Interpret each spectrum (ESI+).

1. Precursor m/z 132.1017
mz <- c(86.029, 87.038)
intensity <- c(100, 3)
Tentative composition C6H14NO2+. This scan alone may not settle the call. Much of the strong signal is not assigned to this ion. RT 12.8 min. Energy setting: 35.

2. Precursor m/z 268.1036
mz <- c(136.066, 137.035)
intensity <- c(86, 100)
Tentative composition C10H14N5O4+. This scan alone may not settle the call. RT 12.9 min. Energy setting: 35.
Peaks: 137.035: C6H5N2O2+
Chance of each structure for C10H13N5O4 [M+H]+: 0.16 Adenosine, Nc1ncnc2c1ncn2C1OC(CO)C(O)C1O; 0.84 other

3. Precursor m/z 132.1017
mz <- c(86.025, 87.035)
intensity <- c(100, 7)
Tentative composition C6H14NO2+. This scan alone may not settle the call. Much of the strong signal is not assigned to this ion. RT 12.8 min. Energy setting: 35.

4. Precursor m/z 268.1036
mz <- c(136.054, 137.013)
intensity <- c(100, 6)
Tentative composition C10H14N5O4+. This scan alone may not settle the call. Much of the strong signal is not assigned to this ion. RT 12.9 min. Energy setting: 35.

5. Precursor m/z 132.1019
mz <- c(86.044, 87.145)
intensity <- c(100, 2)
Composition C6H14NO2+; not identified further. This scan alone may not settle the call. Much of the strong signal is not assigned to this ion. RT 12.6 min. Energy setting: 35.

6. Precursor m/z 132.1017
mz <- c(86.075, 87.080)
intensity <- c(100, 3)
Composition C6H14NO2+; not identified further. This scan alone may not settle the call. Much of the strong signal is not assigned to this ion. RT 12.8 min. Energy setting: 35.

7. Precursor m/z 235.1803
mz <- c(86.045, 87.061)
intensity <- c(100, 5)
Tentative composition C14H23N2O+. Much of the strong signal is not assigned to this ion. RT 12.8 min. Energy setting: 35.

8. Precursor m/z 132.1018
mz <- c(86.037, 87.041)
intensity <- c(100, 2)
Composition C6H14NO2+; not identified further. This scan alone may not settle the call. RT 12.6 min. Energy setting: 35.

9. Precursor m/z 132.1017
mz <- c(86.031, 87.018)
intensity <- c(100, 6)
Tentative composition C6H14NO2+. This scan alone may not settle the call. Much of the strong signal is not assigned to this ion. RT 12.8 min. Energy setting: 35.

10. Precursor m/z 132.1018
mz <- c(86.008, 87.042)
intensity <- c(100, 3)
Composition C6H14NO2+; not identified further. Much of the strong signal is not assigned to this ion. RT 12.7 min. Energy setting: 35.

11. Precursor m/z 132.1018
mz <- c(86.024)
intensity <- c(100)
Tentative composition C6H14NO2+. This scan alone may not settle the call. Much of the strong signal is not assigned to this ion. RT 12.9 min. Energy setting: 35.

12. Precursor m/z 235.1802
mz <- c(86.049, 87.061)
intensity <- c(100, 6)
Tentative composition C14H23N2O+. RT 12.7 min. Energy setting: 35.

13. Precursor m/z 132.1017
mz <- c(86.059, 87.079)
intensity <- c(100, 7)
Composition C6H14NO2+; not identified further. This scan alone may not settle the call. RT 12.7 min. Energy setting: 35.
Peaks: 86.059: C4H8NO+; 87.079: C5H11O+

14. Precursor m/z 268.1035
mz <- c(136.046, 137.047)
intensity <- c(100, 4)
Tentative composition C10H14N5O4+. This scan alone may not settle the call. RT 12.9 min. Energy setting: 35.
Chance of each structure for C10H13N5O4 [M+H]+: 0.16 Adenosine, Nc1ncnc2c1ncn2C1OC(CO)C(O)C1O; 0.84 other

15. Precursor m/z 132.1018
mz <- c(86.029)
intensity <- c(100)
Tentative composition C6H14NO2+. This scan alone may not settle the call. Much of the strong signal is not assigned to this ion. RT 12.8 min. Energy setting: 35.

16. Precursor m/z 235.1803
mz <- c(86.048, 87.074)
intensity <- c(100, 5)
Tentative composition C14H23N2O+. RT 12.7 min. Energy setting: 35.

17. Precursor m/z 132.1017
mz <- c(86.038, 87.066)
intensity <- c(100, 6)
Composition C6H14NO2+; not identified further. Much of the strong signal is not assigned to this ion. RT 12.7 min. Energy setting: 35.

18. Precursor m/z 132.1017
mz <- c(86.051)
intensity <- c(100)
Composition C6H14NO2+; not identified further. This scan alone may not settle the call. Much of the strong signal is not assigned to this ion. RT 12.9 min. Energy setting: 35.

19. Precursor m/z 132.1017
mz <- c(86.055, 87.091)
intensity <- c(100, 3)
Composition C6H14NO2+; not identified further. This scan alone may not settle the call. Much of the strong signal is not assigned to this ion. RT 12.7 min. Energy setting: 35.

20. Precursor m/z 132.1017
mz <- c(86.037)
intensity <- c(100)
Tentative composition C6H14NO2+. RT 12.7 min. Energy setting: 35.

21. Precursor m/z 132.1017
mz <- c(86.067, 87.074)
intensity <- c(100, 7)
Tentative composition C6H14NO2+. This scan alone may not settle the call. Much of the strong signal is not assigned to this ion. RT 12.8 min. Energy setting: 35.

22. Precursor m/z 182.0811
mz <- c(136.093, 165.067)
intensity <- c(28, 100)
Composition C9H12NO3+; not identified further. Much of the strong signal is not assigned to this ion. RT 12.7 min. Energy setting: 35.

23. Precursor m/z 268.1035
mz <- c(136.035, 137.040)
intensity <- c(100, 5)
Tentative composition C10H14N5O4+. This scan alone may not settle the call. RT 12.9 min. Energy setting: 35.
Chance of each structure for C10H13N5O4 [M+H]+: 0.16 Adenosine, Nc1ncnc2c1ncn2C1OC(CO)C(O)C1O; 0.84 other

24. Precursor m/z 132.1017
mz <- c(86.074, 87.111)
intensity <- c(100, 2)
Composition C6H14NO2+; not identified further. RT 12.8 min. Energy setting: 35.

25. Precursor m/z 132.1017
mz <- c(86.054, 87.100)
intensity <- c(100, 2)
Composition C6H14NO2+; not identified further. This scan alone may not settle the call. Much of the strong signal is not assigned to this ion. RT 12.7 min. Energy setting: 35.

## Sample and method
Study organism: Cucurbita maxima
Instrument: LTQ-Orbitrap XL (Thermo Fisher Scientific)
Run details: tissue: fruit; treatment: boiled; isolate: KDRI2022_SE67_CM0001
Study: LC-MS analysis of boiled squash
Repository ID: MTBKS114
